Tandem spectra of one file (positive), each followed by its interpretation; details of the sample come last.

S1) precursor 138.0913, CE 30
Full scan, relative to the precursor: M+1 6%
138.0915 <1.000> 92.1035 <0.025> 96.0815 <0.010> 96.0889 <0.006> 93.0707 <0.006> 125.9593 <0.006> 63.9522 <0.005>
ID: C8H12NO+; most likely C8H11NO as [M+H]+. No structure assigned. Eluted at 2.9 min.

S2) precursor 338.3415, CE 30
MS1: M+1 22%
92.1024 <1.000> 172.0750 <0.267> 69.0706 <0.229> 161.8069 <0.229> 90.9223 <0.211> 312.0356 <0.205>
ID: Tentative composition C22H44NO+. This scan alone may not settle the call. Some main peaks are unassigned, so the spectrum may be mixed. Eluted at 2.9 min.

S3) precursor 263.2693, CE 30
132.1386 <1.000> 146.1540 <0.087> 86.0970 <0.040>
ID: Tentative composition C14H35N2O2+. This scan alone may not settle the call. Eluted at 3.1 min.
Peak assignments: 86.0970: C5H12N+; 132.1386: C7H18NO+; 146.1540: C8H20NO+

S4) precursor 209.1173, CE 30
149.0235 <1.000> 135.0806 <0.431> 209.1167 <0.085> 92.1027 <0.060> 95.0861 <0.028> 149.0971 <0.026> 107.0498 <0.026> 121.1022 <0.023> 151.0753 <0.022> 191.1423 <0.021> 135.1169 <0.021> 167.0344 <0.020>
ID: Ion formula C12H17O3+; adduct and structure open. Some main peaks are unassigned, so the spectrum may be mixed. The spectrum may be mixed. Eluted at 3.2 min.

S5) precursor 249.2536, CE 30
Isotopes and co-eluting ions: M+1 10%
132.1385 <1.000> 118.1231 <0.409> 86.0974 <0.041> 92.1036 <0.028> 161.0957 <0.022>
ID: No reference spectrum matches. Formula: undetermined. By mass alone: 132.1385 C7H18NO+, 118.1231 C6H16NO+. Eluted at 3.0 min.

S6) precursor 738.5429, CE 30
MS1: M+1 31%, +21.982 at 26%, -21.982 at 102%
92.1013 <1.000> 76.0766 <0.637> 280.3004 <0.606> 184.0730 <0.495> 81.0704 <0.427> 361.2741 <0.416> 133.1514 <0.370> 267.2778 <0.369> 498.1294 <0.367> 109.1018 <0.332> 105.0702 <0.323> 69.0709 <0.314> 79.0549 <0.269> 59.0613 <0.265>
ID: Tentative composition C42H77NO7P+. This scan alone may not settle the call. Eluted at 3.0 min.

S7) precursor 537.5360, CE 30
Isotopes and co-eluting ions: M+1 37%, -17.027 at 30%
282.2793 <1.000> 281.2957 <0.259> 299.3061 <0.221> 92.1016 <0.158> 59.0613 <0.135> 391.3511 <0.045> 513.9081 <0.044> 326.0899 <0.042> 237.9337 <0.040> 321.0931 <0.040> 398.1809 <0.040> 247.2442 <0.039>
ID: Tentative composition C34H69N2O2+. This scan alone may not settle the call. Eluted at 3.1 min.

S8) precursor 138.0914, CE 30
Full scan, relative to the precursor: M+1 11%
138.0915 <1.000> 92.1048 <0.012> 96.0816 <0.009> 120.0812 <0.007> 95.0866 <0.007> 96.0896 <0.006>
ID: C8H12NO+; most likely C8H11NO as [M+H]+. No structure assigned. Eluted at 3.1 min.
Chance of each structure for C8H11NO [M+H]+: 2-Acetyl-1-ethylpyrrole, CCn1cccc1C(C)=O (37%); 3-methylidene-1-azabicyclo[4.2.0]octan-8-one, C=C1CCC2CC(=O)N2C1 (8%); none of these (55%)
Peak assignments: 95.0866: C7H11+; 96.0816: C6H10N+; 120.0812: C8H10N+; 138.0915: precursor

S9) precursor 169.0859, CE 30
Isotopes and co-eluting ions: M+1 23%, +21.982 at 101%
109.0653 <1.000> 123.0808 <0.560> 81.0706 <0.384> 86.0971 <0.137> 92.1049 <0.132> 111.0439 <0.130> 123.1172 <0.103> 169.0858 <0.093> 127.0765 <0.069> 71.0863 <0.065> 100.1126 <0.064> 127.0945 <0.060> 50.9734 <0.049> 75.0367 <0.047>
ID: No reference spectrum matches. Formula: undetermined. Losses from the precursor: CH2O2 to 123.0808, C2H4O2 to 109.0653. By mass alone: 127.0765 C7H11O2+, 109.0653 C7H9O+, 81.0706 C6H9+, 71.0863 C5H11+. Eluted at 2.9 min.

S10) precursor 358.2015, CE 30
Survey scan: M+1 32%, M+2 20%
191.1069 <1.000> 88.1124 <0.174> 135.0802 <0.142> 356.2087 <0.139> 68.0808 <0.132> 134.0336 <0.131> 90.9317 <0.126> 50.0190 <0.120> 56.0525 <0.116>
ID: Likely Bisphenol A diglycidyl ether, CC(C)(c1ccc(OCC2CO2)cc1)c1ccc(OCC2CO2)cc1 (C21H24O4, [M+NH4]+). This scan alone may not settle the call. Eluted at 3.2 min.
Chance of each structure for C21H24O4 [M+NH4]+: Bisphenol A diglycidyl ether, CC(C)(c1ccc(OCC2CO2)cc1)c1ccc(OCC2CO2)cc1 (87%); none of these (13%)
Peak assignments: 191.1069: C12H15O2+ (piece *C(C)(C)c1ccc(OCC2CO2)cc1)

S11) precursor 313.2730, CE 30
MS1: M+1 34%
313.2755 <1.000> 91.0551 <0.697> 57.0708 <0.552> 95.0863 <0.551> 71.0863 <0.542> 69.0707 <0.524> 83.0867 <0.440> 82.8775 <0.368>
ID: Likely the lipid MG 16:0 (C19H38O4, [M+H-H2O]+). Eluted at 2.9 min.
Peak assignments: 57.0708: C4H9+; 69.0707: C5H9+; 71.0863: C5H11+; 83.0867: C6H11+; 91.0551: C7H7+; 95.0863: C7H11+; 313.2755: precursor

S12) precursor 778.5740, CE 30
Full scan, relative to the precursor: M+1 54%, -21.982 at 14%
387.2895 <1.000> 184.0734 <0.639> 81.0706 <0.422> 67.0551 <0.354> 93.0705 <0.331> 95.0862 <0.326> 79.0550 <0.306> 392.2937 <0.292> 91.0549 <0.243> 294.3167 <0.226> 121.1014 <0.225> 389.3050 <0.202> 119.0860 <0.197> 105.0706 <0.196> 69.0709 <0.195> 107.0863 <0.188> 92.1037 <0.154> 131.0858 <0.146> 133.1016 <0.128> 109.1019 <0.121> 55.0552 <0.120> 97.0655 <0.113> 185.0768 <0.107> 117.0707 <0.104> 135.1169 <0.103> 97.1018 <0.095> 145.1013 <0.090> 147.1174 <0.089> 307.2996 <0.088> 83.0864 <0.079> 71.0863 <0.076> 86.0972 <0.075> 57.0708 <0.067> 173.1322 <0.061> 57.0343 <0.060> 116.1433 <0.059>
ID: Ion formula C45H81NO7P+; adduct and structure open. Eluted at 3.1 min.
Peak assignments: 55.0552: C4H7+; 57.0343: C3H5O+; 57.0708: C4H9+; 67.0551: C5H7+; 69.0709: C5H9+; 71.0863: C5H11+; 79.0550: C6H7+; 81.0706: C6H9+; 83.0864: C6H11+; 86.0972: C5H12N+; 91.0549: C7H7+; 93.0705: C7H9+; 95.0862: C7H11+; 97.0655: C6H9O+; 97.1018: C7H13+; 105.0706: C8H9+; 107.0863: C8H11+; 109.1019: C8H13+; 116.1433: C7H18N+; 117.0707: C9H9+; 119.0860: C9H11+; 121.1014: C9H13+; 131.0858: C10H11+; 133.1016: C10H13+; 135.1169: C10H15+; 145.1013: C11H13+; 147.1174: C11H15+; 184.0734: C9H12O4+•; 294.3167: C20H40N+; 392.2937: C20H43NO4P+

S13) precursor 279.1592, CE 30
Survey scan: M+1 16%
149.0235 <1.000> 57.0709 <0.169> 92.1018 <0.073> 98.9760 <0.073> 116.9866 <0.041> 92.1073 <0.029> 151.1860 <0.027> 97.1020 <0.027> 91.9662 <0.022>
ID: [M+H]+ of C16H22O4; best candidate, uncertain: MEHP, CCCCC(CC)COC(=O)c1ccccc1C(=O)O. Likely class: Benzene and substituted derivatives. Eluted at 3.2 min.
Chance of each structure for C16H22O4 [M+H]+: MEHP, CCCCC(CC)COC(=O)c1ccccc1C(=O)O (54%); Dibutyl phthalate, CCCCOC(=O)c1ccccc1C(=O)OCCCC (8%); Octyl hydrogen phthalate, CCCCCCCCOC(=O)c1ccccc1C(=O)O (6%); Diisobutyl phthalate, CC(C)COC(=O)c1ccccc1C(=O)OCC(C)C (4%); none of these (28%)
Peak assignments: 57.0709: C4H9+; 149.0235: C8H5O3+

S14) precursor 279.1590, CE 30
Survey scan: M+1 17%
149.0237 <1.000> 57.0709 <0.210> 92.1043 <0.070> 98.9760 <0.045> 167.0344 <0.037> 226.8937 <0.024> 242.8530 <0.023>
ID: [M+H]+ of C16H22O4; best candidate, uncertain: MEHP, CCCCC(CC)COC(=O)c1ccccc1C(=O)O. Likely class: Benzene and substituted derivatives. Eluted at 3.0 min.
Chance of each structure for C16H22O4 [M+H]+: MEHP, CCCCC(CC)COC(=O)c1ccccc1C(=O)O (54%); Dibutyl phthalate, CCCCOC(=O)c1ccccc1C(=O)OCCCC (8%); Octyl hydrogen phthalate, CCCCCCCCOC(=O)c1ccccc1C(=O)O (6%); Diisobutyl phthalate, CC(C)COC(=O)c1ccccc1C(=O)OCC(C)C (4%); none of these (28%)
Peak assignments: 57.0709: C4H9+; 149.0237: C8H5O3+

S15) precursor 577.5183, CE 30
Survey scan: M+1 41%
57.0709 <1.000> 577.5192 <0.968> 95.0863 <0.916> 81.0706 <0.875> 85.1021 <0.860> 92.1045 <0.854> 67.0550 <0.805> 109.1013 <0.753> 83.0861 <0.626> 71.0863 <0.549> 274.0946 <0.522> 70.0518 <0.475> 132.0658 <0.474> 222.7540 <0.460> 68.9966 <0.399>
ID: Tentative composition C37H69O4+. Eluted at 2.9 min.
Peak assignments: 57.0709: C4H9+; 67.0550: C5H7+; 68.9966: C3HO2+; 71.0863: C5H11+; 81.0706: C6H9+; 83.0861: C6H11+; 85.1021: C6H13+; 95.0863: C7H11+; 109.1013: C8H13+; 577.5192: precursor

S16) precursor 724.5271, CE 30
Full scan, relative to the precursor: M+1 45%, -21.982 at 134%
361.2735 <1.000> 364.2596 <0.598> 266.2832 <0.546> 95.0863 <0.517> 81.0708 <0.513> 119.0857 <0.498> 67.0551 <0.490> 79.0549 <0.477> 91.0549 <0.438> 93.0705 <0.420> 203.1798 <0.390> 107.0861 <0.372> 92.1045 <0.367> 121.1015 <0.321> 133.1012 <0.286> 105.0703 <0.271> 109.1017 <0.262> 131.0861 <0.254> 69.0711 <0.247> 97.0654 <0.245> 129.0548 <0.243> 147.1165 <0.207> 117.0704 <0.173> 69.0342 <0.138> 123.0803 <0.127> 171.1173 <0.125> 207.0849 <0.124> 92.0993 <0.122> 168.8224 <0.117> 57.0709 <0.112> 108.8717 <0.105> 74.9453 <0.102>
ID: Ion formula C41H75NO7P+; adduct and structure open. Likely class: Glycerophospholipids. Eluted at 3.0 min.
Peak assignments: 57.0709: C4H9+; 67.0551: C5H7+; 69.0342: C4H5O+; 69.0711: C5H9+; 79.0549: C6H7+; 81.0708: C6H9+; 91.0549: C7H7+; 93.0705: C7H9+; 95.0863: C7H11+; 97.0654: C6H9O+; 105.0703: C8H9+; 107.0861: C8H11+; 109.1017: C8H13+; 117.0704: C9H9+; 119.0857: C9H11+; 121.1015: C9H13+; 123.0803: C8H11O+; 129.0548: C6H9O3+; 131.0861: C10H11+; 133.1012: C10H13+; 171.1173: C13H15+; 203.1798: C15H23+

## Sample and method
Species: Homo sapiens
Mass spectrometer: Thermo Q Exactive Orbitrap
Method: positive ion mode, C18 reversed phase
Strain: A375
Extract: methanol
Material: melanoma cells
Sample: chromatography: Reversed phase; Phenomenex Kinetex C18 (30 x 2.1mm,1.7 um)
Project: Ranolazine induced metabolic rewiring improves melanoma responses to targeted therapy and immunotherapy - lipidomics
